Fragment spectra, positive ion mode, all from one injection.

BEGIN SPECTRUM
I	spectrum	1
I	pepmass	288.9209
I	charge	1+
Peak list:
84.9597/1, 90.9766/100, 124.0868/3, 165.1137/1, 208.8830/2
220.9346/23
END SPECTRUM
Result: Reads as inorganic or metal-containing ion. Confidence 0.80. tR 6.2 min.

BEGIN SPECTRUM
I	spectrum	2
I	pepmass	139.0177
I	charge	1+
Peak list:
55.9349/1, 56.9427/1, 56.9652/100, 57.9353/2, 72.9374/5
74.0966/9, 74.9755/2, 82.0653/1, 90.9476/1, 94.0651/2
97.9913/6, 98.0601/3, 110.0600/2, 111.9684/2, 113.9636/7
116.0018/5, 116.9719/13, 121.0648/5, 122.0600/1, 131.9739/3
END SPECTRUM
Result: Reads as inorganic or metal-containing ion. Confidence 0.80. tR 6.2 min.

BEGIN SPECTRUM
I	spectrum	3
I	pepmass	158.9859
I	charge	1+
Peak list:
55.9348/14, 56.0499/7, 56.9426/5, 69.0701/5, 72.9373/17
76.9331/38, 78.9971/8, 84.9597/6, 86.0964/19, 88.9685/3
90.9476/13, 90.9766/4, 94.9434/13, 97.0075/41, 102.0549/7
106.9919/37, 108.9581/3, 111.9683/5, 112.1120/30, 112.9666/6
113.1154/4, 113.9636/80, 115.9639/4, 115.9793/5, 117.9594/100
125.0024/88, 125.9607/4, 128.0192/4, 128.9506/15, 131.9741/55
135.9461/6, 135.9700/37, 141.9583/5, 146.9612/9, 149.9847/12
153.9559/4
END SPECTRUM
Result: Reads as chromium adduct ion (CrC2H7N2O3+). Confidence 0.63. tR 6.3 min.

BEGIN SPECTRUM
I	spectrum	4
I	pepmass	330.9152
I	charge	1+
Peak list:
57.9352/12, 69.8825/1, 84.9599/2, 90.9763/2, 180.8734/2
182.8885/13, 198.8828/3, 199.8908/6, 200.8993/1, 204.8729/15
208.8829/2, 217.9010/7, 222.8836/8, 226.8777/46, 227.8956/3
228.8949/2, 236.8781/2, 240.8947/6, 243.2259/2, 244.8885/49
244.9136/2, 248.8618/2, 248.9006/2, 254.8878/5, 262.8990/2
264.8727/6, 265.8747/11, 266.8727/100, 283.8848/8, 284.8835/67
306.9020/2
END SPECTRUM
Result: Reads as inorganic or metal-containing ion. Confidence 0.80. tR 6.3 min.

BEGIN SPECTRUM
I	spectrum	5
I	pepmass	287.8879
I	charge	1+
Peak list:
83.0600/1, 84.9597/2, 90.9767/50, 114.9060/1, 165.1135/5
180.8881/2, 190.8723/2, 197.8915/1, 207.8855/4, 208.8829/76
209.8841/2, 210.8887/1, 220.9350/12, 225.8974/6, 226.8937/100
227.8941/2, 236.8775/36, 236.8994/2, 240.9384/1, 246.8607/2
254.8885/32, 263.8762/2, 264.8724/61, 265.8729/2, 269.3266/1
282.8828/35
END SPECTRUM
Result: Reads as inorganic or metal-containing ion. Confidence 0.80. tR 6.3 min.

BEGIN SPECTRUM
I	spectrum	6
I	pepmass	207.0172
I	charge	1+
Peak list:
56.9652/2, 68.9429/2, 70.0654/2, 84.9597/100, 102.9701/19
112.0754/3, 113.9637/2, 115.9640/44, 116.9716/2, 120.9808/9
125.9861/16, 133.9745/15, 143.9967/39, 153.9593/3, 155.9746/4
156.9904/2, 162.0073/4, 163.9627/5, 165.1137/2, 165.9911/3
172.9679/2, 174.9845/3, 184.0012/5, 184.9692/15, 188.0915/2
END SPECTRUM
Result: Reads as inorganic or metal-containing ion. Confidence 0.80. tR 6.3 min.

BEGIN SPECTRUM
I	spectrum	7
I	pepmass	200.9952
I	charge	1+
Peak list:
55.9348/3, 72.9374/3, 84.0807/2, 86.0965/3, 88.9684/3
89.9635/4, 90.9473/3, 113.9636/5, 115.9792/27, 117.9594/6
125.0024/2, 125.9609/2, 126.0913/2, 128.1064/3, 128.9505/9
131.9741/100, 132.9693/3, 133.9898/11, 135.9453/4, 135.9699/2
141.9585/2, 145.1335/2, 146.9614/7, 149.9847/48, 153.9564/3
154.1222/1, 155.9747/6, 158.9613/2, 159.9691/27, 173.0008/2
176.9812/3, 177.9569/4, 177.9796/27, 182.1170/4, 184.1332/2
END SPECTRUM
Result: Reads as inorganic or metal-containing ion. Confidence 0.80. tR 6.3 min.

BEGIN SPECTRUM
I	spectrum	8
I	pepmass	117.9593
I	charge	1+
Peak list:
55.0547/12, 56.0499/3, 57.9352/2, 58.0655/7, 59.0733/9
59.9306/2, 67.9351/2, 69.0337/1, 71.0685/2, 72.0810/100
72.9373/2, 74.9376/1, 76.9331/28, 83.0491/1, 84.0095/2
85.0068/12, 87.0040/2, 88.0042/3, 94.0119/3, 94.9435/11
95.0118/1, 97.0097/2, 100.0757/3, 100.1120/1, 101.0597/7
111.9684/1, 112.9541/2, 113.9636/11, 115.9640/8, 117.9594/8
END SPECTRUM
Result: Unknown. tR 6.3 min.

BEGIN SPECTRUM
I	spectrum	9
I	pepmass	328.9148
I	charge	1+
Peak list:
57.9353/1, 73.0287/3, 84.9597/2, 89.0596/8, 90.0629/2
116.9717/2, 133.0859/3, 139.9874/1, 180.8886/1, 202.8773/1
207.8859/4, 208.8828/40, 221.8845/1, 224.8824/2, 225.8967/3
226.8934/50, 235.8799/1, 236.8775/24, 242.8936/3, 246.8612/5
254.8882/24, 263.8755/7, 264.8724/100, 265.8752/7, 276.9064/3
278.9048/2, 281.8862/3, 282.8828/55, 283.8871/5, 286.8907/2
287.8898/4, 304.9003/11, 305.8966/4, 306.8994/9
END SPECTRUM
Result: Reads as inorganic or metal-containing ion. Confidence 0.80. tR 6.3 min.

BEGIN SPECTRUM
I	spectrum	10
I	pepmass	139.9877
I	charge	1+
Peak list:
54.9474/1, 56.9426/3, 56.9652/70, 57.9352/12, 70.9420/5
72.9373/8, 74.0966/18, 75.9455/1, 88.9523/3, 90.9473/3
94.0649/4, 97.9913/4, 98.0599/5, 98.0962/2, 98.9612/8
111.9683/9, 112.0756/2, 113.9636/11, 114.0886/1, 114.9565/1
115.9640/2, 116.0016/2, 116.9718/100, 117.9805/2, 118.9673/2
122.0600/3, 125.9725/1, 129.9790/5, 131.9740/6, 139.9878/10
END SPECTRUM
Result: Reads as inorganic or metal-containing ion. Confidence 0.80. tR 6.2 min.

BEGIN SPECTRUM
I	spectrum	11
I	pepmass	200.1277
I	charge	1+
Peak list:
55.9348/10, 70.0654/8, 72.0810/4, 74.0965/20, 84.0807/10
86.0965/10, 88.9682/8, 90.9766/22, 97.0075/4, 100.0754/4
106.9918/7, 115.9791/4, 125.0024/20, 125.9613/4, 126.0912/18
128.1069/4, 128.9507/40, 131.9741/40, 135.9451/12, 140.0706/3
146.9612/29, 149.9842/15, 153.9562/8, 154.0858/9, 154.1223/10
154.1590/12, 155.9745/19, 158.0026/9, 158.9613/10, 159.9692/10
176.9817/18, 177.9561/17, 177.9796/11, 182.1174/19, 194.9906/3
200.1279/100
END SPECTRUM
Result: The ion is C10H18NO3+. A better scan would help confirm this. Much of the strong signal is not assigned to this ion. tR 6.2 min.

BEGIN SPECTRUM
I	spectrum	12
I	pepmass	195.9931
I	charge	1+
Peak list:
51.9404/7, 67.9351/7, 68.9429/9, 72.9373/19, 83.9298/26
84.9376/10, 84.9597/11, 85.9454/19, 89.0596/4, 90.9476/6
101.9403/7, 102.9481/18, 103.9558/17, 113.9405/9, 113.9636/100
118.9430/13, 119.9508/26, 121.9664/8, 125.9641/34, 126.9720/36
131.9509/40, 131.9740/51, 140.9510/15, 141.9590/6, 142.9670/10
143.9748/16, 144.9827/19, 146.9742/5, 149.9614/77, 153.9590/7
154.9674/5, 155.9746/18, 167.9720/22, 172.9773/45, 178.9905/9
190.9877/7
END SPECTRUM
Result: Reads as inorganic or metal-containing ion. Confidence 0.80. tR 6.3 min.

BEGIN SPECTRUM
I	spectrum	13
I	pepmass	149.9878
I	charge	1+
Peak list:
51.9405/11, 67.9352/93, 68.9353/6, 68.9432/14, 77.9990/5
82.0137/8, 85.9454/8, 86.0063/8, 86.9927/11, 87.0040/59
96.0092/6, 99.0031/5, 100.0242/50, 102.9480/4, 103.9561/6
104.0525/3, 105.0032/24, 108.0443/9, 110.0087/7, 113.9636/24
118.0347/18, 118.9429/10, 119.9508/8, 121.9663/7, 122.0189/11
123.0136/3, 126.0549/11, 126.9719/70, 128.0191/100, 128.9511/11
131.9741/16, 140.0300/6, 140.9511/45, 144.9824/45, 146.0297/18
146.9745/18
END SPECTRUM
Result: Reads as inorganic or metal-containing ion. Confidence 0.80. tR 6.3 min.

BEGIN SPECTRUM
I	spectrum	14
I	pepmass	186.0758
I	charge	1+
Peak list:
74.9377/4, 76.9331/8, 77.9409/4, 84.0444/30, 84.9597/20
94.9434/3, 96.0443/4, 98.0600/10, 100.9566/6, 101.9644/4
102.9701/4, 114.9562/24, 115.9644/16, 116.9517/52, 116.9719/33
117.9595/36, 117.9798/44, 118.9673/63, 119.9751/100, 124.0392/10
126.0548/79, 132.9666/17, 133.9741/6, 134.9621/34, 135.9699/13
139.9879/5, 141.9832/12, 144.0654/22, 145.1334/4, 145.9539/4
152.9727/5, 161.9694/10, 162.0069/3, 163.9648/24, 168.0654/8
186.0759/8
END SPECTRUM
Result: Tentative composition C8H12NO4+. Much of the strong signal is not assigned to this ion. tR 6.3 min.

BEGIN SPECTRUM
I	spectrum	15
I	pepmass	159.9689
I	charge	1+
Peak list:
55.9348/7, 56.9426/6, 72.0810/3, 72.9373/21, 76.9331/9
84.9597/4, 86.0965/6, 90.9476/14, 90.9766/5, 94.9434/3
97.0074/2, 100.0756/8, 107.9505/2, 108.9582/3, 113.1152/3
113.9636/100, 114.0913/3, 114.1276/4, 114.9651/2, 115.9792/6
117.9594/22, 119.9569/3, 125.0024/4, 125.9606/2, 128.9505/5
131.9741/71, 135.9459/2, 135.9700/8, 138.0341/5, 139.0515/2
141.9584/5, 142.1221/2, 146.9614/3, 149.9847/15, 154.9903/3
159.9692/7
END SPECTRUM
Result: Reads as inorganic or metal-containing ion. Confidence 0.80. tR 6.3 min.

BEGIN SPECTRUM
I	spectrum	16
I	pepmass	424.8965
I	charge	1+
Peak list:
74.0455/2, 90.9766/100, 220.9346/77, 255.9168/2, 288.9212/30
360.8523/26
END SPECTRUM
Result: Reads as inorganic or metal-containing ion. A better scan would help confirm this. Confidence 0.78. tR 6.2 min.

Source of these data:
MS platform: Q Exactive
Study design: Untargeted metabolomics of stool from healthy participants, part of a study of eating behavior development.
Method: C18 RP-UHPLC, Q Exactive, positive mode
Run type: blank
Study: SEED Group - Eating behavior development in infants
